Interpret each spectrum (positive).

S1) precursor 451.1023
strong (>30%): 175.0388 [C10H7O3+] 199.0384 [C12H7O3+] 205.0490 [C11H9O4+] 209.0445 [C10H9O5+] 213.0541 [C13H9O3+] 215.0697 [C13H11O3+] 225.0546 [C14H9O3+] 243.0648 [C14H11O4+] 245.0812 [C14H13O4+]
medium (5-30%): 68.9978 [C3HO2+] 81.0341 [C5H5O+] 91.0548 [C7H7+] 115.0546 [C9H7+] 133.0292 [C8H5O2+] 141.0698 [C11H9+] 147.0442 [C9H7O2+] 149.0231 [C8H5O3+] 149.0591 [C9H9O2+] 162.0306 163.0377 169.0648 [C12H9O+] 179.0336 [C9H7O4+] 187.0390 [C11H7O3+] 187.0764 [C12H11O2+] 189.0543 [C11H9O3+] 190.0258 [C10H6O4+•] 197.0598 [C13H9O2+] 198.0672 201.0562 207.0290 [C10H7O5+] 226.0622 227.0697 [C14H11O3+] 229.0496 [C13H9O4+] 233.0447 [C12H9O5+] 263.0549 [C13H11O6+] 451.1025 [C24H19O9+ precursor]
Result: Best ion formula, uncertain: C24H19O9+. Confidence 0.55. tR 254 s.

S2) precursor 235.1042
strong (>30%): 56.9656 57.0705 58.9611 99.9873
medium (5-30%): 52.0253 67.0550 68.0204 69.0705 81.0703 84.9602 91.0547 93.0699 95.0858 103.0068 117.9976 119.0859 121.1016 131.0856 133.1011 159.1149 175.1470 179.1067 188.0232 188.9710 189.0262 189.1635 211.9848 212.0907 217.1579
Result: By mass alone: 95.0858 C7H11+, 93.0699 C7H9+, 91.0547 C7H7+, 81.0703 C6H9+, 69.0705 C5H9+, 57.0705 C4H9+. tR 284 s.

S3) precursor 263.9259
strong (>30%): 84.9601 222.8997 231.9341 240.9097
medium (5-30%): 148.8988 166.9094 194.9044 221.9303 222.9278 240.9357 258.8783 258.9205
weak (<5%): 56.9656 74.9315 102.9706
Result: Reads as inorganic or metal-containing ion. Confidence 0.80. tR 19 s.

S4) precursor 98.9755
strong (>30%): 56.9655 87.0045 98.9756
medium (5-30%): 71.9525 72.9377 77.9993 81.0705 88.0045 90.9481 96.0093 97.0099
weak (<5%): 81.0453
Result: Mass differences fit C2H2O to 56.9655. tR 41 s.

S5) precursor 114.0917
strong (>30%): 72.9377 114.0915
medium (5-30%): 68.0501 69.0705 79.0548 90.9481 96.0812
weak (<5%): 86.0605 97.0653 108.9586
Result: Ion C6H12NO+, likely [M+H]+ of C6H11NO; structure open. tR 158 s.

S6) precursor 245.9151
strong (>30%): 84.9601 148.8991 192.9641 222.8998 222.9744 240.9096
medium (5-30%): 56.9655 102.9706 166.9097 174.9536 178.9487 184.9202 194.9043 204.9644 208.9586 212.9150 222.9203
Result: Reads as inorganic or metal-containing ion. Confidence 0.80. tR 22 s.

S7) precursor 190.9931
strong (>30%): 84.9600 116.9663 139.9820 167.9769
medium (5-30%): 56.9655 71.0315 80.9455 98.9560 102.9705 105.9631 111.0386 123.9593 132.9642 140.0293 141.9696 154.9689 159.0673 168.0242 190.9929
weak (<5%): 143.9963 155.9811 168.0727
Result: Reads as inorganic or metal-containing ion. Confidence 0.80. tR 188 s.

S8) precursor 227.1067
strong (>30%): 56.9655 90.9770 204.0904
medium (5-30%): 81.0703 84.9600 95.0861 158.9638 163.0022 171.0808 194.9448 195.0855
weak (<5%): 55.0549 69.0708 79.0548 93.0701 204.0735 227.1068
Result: By mass alone: 95.0861 C7H11+, 81.0703 C6H9+. tR 274 s.

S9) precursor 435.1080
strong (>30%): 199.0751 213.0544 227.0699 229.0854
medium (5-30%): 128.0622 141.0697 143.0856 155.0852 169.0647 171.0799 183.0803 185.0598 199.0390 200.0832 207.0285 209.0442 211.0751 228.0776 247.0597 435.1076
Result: Ranked ion formulas (unconfirmed): C24H19O8+ (94% of fragment height). Assuming C24H19O8+: fragments: 247.0597 C13H11O5+, 229.0854 C14H13O3+, 227.0699 C14H11O3+, 213.0544 C13H9O3+, 211.0751 C14H11O2+, 209.0442 C10H9O5+, 207.0285 C10H7O5+, 199.0751 C13H11O2+, 199.0390 C12H7O3+, 185.0598 C12H9O2+, 183.0803 C13H11O+, 171.0799 C12H11O+, 169.0647 C12H9O+, 155.0852 C12H11+, 143.0856 C11H11+, 141.0697 C11H9+. tR 294 s.

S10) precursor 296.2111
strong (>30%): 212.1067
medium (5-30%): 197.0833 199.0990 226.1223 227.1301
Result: Best ion formula, uncertain: C19H26N3+. A better scan would help confirm this. tR 292 s.

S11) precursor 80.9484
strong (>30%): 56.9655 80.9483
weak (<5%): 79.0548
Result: Reads as inorganic or metal-containing ion. Confidence 0.80. tR 17 s.

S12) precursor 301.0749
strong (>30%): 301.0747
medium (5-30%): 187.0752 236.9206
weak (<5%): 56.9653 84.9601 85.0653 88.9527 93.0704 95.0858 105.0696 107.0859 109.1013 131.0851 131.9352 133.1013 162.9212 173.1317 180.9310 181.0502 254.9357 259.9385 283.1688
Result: By mass alone: 133.1013 C10H13+, 131.0851 C10H11+, 109.1013 C8H13+, 107.0859 C8H11+, 105.0696 C8H9+, 95.0858 C7H11+, 93.0704 C7H9+, 85.0653 C5H9O+. tR 296 s.

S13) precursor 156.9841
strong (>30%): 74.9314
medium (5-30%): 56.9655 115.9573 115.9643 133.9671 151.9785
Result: Reads as inorganic or metal-containing ion. Confidence 0.80. tR 19 s.

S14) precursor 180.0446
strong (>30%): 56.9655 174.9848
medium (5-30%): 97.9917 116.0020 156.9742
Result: Reads as calcium adduct ion (CaC6H10N3O+). Confidence 0.59. tR 134 s.

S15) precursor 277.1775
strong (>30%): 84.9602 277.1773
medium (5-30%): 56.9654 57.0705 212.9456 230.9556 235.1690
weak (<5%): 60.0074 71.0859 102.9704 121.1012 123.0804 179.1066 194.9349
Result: By mass alone: 121.1012 C9H13+, 71.0859 C5H11+, 57.0705 C4H9+. tR 256 s.

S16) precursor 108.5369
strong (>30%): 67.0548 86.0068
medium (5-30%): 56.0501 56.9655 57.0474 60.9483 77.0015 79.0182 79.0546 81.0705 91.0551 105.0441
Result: No annotation. tR 234 s.

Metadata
Instrument: Q Exactive Plus
Run details: state: CA; extract: methanol/dichloromethane/ethyl acetate/acetonitrile 1:1:1:1; setting: city: Ladera Ranch; method: C18 reverse phase, positive mode, Q Exactive Plus; material: backyard soil
Dataset: Universtiy of Oklahoma USA soils 2019
